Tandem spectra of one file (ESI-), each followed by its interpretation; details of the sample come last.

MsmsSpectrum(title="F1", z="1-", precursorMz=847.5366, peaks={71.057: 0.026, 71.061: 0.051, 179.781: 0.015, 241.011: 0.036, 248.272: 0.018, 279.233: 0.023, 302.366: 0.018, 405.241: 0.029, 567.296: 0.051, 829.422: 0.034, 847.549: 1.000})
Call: Ion formula C44H80O13P-; adduct and structure open. A better scan would help confirm this. Eluted at 12.2 min. CE 21.5.

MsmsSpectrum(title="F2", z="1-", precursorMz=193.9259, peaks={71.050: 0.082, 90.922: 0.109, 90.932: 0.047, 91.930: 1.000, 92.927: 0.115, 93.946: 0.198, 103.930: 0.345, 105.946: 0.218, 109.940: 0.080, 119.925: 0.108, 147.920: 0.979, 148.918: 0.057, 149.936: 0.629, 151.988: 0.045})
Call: Likely inorganic or metal-containing ion. Eluted at 12.2 min. CE 21.5.

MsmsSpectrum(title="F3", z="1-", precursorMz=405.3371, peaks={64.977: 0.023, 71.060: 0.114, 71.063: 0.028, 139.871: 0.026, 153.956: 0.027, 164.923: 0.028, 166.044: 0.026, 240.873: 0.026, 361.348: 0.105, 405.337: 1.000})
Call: Tentative composition C26H45O3-. A better scan would help confirm this. Eluted at 12.2 min. CE 21.5.

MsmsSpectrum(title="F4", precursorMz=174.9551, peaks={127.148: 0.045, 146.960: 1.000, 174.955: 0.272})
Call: Likely inorganic or metal-containing ion. A better scan would help confirm this. Eluted at 12.2 min. CE 21.5.

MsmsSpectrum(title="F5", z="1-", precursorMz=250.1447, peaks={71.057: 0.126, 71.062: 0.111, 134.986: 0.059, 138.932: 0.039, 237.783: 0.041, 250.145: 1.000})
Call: Likely inorganic or metal-containing ion. A better scan would help confirm this. Eluted at 12.2 min. CE 21.5.

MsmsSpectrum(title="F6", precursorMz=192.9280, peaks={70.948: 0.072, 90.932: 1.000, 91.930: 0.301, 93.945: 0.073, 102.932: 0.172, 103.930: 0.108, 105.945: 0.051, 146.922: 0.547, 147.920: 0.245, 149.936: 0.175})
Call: Likely inorganic or metal-containing ion. Eluted at 12.2 min. CE 21.5.

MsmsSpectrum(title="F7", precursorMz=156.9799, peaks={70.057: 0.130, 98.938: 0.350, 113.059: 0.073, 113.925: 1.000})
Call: Likely inorganic or metal-containing ion. Eluted at 12.2 min. CE 21.5.

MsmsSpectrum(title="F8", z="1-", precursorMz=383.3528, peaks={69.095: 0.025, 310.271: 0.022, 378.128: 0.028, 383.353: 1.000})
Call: Tentative composition C24H47O3-. A better scan would help confirm this. Eluted at 12.2 min. CE 21.5.

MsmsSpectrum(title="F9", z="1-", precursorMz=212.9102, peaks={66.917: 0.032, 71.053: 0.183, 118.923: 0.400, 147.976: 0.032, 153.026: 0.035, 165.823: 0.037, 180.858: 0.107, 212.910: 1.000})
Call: Likely inorganic or metal-containing ion. Eluted at 12.2 min. CE 21.5.

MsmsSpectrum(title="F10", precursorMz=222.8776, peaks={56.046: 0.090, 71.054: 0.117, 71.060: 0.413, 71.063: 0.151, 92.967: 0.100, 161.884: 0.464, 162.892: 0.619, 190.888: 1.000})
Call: Likely inorganic or metal-containing ion. Eluted at 12.2 min. CE 21.5.

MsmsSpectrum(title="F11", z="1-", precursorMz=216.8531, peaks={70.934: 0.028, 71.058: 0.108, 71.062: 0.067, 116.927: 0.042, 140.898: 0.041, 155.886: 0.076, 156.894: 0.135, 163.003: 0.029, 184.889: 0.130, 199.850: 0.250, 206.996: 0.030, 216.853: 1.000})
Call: Likely inorganic or metal-containing ion. Eluted at 12.2 min. CE 21.5.

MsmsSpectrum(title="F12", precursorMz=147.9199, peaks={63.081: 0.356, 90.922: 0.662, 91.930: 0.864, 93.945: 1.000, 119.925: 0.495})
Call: Likely inorganic or metal-containing ion. Eluted at 12.2 min. CE 21.5.

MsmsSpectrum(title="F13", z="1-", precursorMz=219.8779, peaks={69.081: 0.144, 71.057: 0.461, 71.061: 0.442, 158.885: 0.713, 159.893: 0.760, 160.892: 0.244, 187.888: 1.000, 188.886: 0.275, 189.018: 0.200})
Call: Likely inorganic or metal-containing ion. Eluted at 12.2 min. CE 21.5.

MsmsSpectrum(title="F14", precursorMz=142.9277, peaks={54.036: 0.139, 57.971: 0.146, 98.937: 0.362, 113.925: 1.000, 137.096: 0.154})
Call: Likely inorganic or metal-containing ion. Eluted at 12.2 min. CE 21.5.

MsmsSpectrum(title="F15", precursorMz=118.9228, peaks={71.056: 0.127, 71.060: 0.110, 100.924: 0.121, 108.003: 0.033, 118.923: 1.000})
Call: Likely inorganic or metal-containing ion. A better scan would help confirm this. The spectrum may be mixed. Eluted at 12.3 min. CE 21.5.

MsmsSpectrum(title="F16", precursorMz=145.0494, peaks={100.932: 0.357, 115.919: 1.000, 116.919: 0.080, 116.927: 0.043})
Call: Likely inorganic or metal-containing ion. The spectrum may be mixed. Eluted at 12.3 min. CE 21.5.

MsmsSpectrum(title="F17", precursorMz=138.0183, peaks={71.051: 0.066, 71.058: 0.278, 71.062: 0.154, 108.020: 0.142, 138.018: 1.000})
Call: Likely inorganic or metal-containing ion. A better scan would help confirm this. Eluted at 12.3 min. CE 21.5.

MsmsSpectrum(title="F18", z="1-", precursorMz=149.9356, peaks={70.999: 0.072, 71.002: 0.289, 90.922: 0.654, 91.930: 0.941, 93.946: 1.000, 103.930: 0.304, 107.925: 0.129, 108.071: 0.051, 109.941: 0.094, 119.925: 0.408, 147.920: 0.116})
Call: Likely inorganic or metal-containing ion. Eluted at 12.3 min. CE 21.5.

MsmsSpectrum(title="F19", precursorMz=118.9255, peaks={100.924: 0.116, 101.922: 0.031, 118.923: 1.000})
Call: Likely inorganic or metal-containing ion. A better scan would help confirm this. The spectrum may be mixed. Eluted at 12.3 min. CE 21.5.

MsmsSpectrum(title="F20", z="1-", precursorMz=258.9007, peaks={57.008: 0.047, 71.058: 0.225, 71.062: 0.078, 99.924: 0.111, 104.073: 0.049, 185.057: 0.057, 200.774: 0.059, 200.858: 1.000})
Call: Likely inorganic or metal-containing ion. A better scan would help confirm this. Eluted at 12.3 min. CE 21.5.

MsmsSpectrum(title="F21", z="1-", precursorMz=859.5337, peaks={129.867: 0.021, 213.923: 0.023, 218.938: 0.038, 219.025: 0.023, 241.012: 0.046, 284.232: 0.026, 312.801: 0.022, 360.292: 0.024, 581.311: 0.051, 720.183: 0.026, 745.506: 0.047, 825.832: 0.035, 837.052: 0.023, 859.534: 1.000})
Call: Tentative composition C45H80O13P-. Eluted at 12.3 min. CE 21.5.

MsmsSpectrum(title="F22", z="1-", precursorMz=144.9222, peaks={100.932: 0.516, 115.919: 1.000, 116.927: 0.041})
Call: Likely inorganic or metal-containing ion. Eluted at 12.3 min. CE 21.5.

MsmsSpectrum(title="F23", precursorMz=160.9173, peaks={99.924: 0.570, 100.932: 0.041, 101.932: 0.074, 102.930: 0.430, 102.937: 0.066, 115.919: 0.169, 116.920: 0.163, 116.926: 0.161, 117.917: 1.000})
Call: Likely inorganic or metal-containing ion. The spectrum may be mixed. Eluted at 12.3 min. CE 21.5.

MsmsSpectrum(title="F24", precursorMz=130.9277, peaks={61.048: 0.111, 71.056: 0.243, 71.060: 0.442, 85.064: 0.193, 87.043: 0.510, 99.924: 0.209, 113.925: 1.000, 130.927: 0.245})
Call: Likely inorganic or metal-containing ion. The spectrum may be mixed. Eluted at 12.3 min. CE 21.5.

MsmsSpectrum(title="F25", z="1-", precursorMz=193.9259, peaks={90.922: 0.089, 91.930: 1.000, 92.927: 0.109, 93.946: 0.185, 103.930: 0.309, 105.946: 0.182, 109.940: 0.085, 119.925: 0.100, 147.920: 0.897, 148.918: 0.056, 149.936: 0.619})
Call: Likely inorganic or metal-containing ion. Eluted at 12.3 min. CE 21.5.

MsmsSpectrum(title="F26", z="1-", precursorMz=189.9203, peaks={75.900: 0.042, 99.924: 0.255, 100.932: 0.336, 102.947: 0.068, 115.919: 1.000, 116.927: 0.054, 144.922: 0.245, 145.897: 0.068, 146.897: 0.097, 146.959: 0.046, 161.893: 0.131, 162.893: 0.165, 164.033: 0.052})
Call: Likely inorganic or metal-containing ion. Eluted at 12.4 min. CE 21.5.

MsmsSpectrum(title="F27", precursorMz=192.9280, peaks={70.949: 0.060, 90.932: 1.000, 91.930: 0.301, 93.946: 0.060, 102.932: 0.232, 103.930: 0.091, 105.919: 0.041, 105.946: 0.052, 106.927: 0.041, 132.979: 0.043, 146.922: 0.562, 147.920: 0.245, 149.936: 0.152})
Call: Likely inorganic or metal-containing ion. Eluted at 12.4 min. CE 21.5.

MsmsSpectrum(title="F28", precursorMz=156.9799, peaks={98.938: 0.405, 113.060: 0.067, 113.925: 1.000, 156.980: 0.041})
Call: Likely inorganic or metal-containing ion. Eluted at 12.4 min. CE 21.5.

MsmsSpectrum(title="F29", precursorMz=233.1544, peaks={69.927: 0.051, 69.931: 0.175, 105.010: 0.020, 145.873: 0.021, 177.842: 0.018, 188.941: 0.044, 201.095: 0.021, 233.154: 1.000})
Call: Tentative composition C15H21O2-. A better scan would help confirm this. Eluted at 12.4 min. CE 21.5.

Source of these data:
Organism: Solanum lycopersicum
Instrument: Thermo Q Exactive Plus Orbitrap
Method: C30 reversed phase, negative mode
Extract: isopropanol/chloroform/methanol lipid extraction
Treatment: control (no waterlogging)
Material: roots
Strain: Moneymaker
Run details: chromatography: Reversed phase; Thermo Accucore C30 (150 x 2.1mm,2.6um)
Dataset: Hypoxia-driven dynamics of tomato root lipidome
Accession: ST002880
